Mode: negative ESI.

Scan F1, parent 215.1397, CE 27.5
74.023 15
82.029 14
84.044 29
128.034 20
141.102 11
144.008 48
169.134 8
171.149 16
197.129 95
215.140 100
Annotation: Neutral losses: H2O to 197.129, CO2 to 171.149.

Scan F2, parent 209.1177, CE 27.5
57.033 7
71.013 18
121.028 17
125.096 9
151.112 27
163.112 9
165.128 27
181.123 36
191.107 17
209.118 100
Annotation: Tentative composition C12H17O3-. The call may need more than this one scan.

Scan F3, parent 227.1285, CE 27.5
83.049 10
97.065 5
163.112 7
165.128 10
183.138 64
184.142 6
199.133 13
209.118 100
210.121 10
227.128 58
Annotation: Tentative composition C12H19O4-. The call may need more than this one scan.

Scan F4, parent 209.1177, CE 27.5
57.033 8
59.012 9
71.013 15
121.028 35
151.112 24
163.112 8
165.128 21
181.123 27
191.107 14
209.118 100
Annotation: Tentative composition C12H17O3-. The call may need more than this one scan.

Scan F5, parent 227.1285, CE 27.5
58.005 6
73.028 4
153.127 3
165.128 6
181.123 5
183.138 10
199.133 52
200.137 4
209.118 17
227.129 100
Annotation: Tentative composition C12H19O4-. The call may need more than this one scan.

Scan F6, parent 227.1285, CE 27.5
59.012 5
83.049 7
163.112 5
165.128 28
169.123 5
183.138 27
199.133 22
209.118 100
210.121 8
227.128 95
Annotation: Tentative composition C12H19O4-. The call may need more than this one scan.

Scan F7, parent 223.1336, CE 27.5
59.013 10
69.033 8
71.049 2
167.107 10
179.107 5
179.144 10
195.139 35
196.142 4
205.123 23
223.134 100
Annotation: Neutral losses: H2O to 205.123, CO to 195.139, CO2 to 179.144.

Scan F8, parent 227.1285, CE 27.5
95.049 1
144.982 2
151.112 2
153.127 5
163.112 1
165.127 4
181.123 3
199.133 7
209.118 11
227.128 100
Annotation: Tentative composition C12H19O4-. The call may need more than this one scan.

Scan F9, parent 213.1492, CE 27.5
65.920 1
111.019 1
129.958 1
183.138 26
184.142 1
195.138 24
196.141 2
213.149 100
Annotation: Neutral losses: H2O to 195.138, CH2O to 183.138.

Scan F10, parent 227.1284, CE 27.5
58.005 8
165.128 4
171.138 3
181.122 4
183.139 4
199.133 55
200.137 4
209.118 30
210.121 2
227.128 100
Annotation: Tentative composition C12H19O4-. The call may need more than this one scan.

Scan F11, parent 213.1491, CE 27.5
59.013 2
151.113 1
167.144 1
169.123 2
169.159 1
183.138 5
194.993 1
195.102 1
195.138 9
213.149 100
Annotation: Tentative composition C12H21O3-.

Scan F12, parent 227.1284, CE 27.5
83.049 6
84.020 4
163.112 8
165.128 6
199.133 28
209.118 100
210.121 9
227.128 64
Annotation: Neutral losses: H2O to 209.118, CO to 199.133.

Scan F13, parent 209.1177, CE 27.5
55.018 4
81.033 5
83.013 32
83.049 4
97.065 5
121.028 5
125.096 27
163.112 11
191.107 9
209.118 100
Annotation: Neutral losses: H2O to 191.107, CH2O2 to 163.112.

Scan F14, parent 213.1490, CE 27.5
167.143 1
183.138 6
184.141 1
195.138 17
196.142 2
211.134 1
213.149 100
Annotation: Neutral losses: H2O to 195.138, CH2O to 183.138.

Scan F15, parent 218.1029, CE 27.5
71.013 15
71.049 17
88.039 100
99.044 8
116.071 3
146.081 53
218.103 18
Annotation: C9H17NO5, seen as [M-H]-; assigned to pantothenic acid, CC(C)(CO)C(O)C(=O)NCCC(=O)O.

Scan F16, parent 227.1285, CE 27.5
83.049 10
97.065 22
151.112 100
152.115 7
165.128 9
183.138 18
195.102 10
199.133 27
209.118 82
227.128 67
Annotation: Tentative composition C12H19O4-. The call may need more than this one scan.

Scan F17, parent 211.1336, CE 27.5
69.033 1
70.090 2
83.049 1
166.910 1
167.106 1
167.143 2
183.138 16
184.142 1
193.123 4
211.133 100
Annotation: Tentative composition C12H19O3-. The call may need more than this one scan.

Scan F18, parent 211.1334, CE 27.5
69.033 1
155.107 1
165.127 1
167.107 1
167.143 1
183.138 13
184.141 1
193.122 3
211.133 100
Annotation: Neutral losses: H2O to 193.122, CO to 183.138.

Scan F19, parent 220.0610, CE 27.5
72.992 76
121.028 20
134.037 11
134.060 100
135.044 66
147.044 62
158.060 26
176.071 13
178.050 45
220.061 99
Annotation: Neutral losses: C2H2O to 178.050, CO2 to 176.071, C3H2O3 to 134.060.

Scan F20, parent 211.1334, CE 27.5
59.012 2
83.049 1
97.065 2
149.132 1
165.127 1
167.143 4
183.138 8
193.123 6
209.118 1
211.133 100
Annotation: Neutral losses: H2O to 193.123, CO to 183.138, CO2 to 167.143.

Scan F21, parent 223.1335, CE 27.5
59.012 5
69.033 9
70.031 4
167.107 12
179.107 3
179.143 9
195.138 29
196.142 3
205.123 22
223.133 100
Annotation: Neutral losses: H2O to 205.123, CO to 195.138, CO2 to 179.143.

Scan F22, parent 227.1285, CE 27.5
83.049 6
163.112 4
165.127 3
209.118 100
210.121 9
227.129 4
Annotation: Tentative composition C12H19O4-. The call may need more than this one scan.

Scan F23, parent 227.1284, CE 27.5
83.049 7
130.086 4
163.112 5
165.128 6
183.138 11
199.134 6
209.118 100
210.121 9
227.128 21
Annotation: Neutral losses: H2O to 209.118, CO2 to 183.138.

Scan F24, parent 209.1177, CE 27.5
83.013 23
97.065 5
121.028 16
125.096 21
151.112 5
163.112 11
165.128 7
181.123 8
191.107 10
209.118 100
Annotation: Tentative composition C12H17O3-. The call may need more than this one scan.

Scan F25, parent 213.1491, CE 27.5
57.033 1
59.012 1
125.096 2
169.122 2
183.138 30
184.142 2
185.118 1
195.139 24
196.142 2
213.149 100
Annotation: Neutral losses: H2O to 195.139, CH2O to 183.138.

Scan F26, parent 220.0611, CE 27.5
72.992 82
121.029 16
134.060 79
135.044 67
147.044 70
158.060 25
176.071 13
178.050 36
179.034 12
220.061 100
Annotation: Neutral losses: C2H2O to 178.050, C3H2O3 to 134.060.

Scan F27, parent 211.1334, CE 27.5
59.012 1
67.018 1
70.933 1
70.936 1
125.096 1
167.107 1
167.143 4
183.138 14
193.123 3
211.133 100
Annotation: Tentative composition C12H19O3-. The call may need more than this one scan.

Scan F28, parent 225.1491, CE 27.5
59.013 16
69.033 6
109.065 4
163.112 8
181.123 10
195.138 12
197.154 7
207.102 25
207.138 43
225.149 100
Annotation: Neutral losses: H2O to 207.138, CO to 197.154, CH2O to 195.138.

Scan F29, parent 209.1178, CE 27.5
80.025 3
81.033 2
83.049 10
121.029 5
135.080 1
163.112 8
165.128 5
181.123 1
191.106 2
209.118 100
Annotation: Neutral losses: CO to 181.123, CO2 to 165.128, CH2O2 to 163.112.

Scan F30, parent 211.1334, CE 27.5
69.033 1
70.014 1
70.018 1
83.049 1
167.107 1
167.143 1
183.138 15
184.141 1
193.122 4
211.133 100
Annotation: Tentative composition C12H19O3-. The call may need more than this one scan.

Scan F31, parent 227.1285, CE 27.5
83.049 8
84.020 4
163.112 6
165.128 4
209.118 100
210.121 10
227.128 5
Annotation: Tentative composition C12H19O4-. The call may need more than this one scan.

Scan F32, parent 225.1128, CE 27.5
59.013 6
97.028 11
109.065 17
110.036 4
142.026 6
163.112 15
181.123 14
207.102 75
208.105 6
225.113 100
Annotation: Tentative composition C12H17O4-. The call may need more than this one scan.

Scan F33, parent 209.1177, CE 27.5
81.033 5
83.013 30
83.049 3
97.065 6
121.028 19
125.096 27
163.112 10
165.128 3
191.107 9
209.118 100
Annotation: Tentative composition C12H17O3-. The call may need more than this one scan.

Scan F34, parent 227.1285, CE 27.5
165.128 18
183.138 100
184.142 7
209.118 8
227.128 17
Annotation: Tentative composition C12H19O4-. The call may need more than this one scan.

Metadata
Organism listed for the study: Cucurbita moschata
Acquired on: Q Exactive
Project: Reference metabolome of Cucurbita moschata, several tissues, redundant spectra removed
